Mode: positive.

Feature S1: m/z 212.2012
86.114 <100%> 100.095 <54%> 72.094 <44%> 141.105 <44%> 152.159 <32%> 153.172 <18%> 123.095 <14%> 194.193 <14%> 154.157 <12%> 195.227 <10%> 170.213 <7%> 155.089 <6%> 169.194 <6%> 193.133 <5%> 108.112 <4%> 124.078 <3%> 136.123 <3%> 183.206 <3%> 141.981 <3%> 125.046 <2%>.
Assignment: Tentative composition C13H26NO+. This scan alone may not settle the call. Some main peaks are unassigned, so the spectrum may be mixed. Retention time: 1802 s.

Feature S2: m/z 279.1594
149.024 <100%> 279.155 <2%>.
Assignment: C16H23O4+; most likely C16H22O4 as [M+H]+. No structure assigned. Class: Benzene and substituted derivatives. (p = 0.83). Retention time: 1808 s.
Peaks: 149.024 = C8H5O3+
Ranked candidates for C16H22O4 [M+H]+: Dibutyl phthalate, CCCCOC(=O)c1ccccc1C(=O)OCCCC 34%; Diisobutyl phthalate, CC(C)COC(=O)c1ccccc1C(=O)OCC(C)C 7%; Octyl hydrogen phthalate, CCCCCCCCOC(=O)c1ccccc1C(=O)O 6%; other 53%

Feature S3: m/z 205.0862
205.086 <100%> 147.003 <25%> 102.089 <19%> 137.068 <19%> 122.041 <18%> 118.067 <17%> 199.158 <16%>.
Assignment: Tentative composition C12H13O3+. This scan alone may not settle the call. Retention time: 1809 s.

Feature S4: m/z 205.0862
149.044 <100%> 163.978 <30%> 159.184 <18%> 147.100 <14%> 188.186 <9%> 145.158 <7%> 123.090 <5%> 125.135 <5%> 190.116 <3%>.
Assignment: Composition C12H13O3+; not identified further. This scan alone may not settle the call. Some main peaks are unassigned, so the spectrum may be mixed. Retention time: 1810 s.

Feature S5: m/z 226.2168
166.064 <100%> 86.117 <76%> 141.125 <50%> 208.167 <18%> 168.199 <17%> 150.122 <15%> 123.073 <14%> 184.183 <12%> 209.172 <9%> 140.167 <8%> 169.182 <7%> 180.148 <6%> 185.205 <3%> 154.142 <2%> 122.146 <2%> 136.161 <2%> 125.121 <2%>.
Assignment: Tentative composition C14H28NO+. This scan alone may not settle the call. Retention time: 1810 s.

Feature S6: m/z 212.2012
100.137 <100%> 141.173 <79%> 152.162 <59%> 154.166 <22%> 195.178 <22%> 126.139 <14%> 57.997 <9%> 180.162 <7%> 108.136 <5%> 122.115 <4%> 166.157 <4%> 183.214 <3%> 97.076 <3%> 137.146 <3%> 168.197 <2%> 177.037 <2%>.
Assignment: Tentative composition C13H26NO+. This scan alone may not settle the call. Retention time: 1813 s.

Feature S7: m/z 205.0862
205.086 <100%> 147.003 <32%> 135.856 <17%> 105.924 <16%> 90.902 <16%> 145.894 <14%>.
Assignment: Tentative composition C12H13O3+. Retention time: 1820 s.

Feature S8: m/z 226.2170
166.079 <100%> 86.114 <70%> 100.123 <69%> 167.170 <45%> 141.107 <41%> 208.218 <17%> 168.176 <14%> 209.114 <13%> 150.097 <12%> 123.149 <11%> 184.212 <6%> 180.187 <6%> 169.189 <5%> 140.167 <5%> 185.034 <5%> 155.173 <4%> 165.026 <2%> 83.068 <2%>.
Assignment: Tentative composition C14H28NO+. This scan alone may not settle the call. Some main peaks are unassigned, so the spectrum may be mixed. Retention time: 1821 s.

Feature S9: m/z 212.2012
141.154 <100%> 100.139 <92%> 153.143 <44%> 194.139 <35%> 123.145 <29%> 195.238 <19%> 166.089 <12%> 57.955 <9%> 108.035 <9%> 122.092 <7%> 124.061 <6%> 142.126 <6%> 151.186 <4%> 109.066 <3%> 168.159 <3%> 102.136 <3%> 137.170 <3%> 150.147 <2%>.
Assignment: Tentative composition C13H26NO+. This scan alone may not settle the call. Retention time: 1825 s.

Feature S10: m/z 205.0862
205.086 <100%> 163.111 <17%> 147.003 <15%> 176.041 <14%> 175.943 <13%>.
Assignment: Tentative composition C12H13O3+. This scan alone may not settle the call. Retention time: 1832 s.

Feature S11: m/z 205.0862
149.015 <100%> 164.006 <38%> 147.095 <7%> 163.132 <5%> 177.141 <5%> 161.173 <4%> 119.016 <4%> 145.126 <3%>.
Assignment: Tentative composition C12H13O3+. This scan alone may not settle the call. Some main peaks are unassigned, so the spectrum may be mixed. Retention time: 1832 s.

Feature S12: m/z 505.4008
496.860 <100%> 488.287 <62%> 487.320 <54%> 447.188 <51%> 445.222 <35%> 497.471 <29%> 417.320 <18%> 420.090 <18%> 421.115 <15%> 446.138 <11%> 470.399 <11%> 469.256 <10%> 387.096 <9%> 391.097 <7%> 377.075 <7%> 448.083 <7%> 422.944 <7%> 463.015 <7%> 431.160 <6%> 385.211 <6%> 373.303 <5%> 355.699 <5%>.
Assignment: Tentative composition C30H53N2O4+. This scan alone may not settle the call. Some main peaks are unassigned, so the spectrum may be mixed. Retention time: 1834 s.

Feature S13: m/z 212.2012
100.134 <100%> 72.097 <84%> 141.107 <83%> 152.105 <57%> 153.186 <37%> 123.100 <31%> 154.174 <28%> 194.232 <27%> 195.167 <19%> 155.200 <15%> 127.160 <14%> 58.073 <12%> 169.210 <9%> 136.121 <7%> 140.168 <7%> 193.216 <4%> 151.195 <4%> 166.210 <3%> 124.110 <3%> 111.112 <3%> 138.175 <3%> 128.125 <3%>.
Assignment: Tentative composition C13H26NO+. This scan alone may not settle the call. Some main peaks are unassigned, so the spectrum may be mixed. Retention time: 1836 s.

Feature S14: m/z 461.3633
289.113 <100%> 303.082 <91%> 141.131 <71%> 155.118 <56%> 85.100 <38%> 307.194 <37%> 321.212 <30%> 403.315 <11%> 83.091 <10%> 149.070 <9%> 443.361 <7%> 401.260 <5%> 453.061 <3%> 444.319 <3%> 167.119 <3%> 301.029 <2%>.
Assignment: Tentative composition C29H49O4+. Another ion of the same compound would help confirm this. Some main peaks are unassigned, so the spectrum may be mixed. Retention time: 1837 s.

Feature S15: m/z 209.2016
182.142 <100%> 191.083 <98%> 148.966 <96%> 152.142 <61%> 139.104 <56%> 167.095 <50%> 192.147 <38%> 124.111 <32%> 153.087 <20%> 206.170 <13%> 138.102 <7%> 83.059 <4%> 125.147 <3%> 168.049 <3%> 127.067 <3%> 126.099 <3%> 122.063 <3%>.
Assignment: Reads as siloxane background ion. This scan alone may not settle the call. (p = 0.93). Retention time: 1842 s.

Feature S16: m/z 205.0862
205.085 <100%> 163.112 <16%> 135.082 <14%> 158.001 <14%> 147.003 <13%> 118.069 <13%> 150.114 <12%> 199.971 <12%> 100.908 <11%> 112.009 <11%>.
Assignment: Composition C12H13O3+; not identified further. This scan alone may not settle the call. Retention time: 1843 s.

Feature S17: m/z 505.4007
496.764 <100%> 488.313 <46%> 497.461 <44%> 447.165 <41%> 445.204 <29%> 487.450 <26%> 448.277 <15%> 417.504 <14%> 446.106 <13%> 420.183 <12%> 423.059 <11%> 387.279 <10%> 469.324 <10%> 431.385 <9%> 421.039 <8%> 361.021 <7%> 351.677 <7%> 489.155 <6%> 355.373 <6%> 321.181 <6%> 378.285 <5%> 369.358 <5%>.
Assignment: Tentative composition C30H53N2O4+. This scan alone may not settle the call. Retention time: 1845 s.

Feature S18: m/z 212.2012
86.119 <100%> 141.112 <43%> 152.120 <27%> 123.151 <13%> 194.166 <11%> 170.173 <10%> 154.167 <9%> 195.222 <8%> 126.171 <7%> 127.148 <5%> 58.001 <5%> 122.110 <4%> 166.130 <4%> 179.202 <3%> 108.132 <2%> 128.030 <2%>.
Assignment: Tentative composition C13H26NO+. This scan alone may not settle the call. Retention time: 1847 s.

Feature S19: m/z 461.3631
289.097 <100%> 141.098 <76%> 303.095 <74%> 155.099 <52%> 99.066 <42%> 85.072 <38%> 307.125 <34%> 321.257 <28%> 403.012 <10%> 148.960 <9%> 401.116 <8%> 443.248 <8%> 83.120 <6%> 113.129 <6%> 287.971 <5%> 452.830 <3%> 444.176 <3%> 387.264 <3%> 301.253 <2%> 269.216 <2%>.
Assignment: Tentative composition C29H49O4+. Another ion of the same compound would help confirm this. Some main peaks are unassigned, so the spectrum may be mixed. Retention time: 1848 s.

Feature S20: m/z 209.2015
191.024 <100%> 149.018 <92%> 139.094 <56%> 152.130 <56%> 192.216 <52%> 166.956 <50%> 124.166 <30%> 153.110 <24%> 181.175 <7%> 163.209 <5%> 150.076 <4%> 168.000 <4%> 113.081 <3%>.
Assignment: Reads as siloxane background ion. This scan alone may not settle the call. (p = 0.87). Retention time: 1853 s.

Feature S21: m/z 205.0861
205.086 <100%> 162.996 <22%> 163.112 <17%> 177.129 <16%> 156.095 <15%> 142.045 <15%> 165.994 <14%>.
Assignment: Tentative composition C12H13O3+. This scan alone may not settle the call. Retention time: 1854 s.

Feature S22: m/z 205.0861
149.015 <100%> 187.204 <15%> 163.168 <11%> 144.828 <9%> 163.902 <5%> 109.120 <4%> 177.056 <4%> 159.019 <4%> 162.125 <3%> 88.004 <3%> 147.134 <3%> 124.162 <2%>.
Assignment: Tentative composition C12H13O3+. This scan alone may not settle the call. Some main peaks are unassigned, so the spectrum may be mixed. Retention time: 1855 s.

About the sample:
Sample origin: Homo sapiens
Mass spectrometer: LTQ Velos ETD
Sample: material: cerebrospinal fluid; clinical group: reference population, no known metabolic disease; method: LC-MS/MS lipidomics, positive mode
Data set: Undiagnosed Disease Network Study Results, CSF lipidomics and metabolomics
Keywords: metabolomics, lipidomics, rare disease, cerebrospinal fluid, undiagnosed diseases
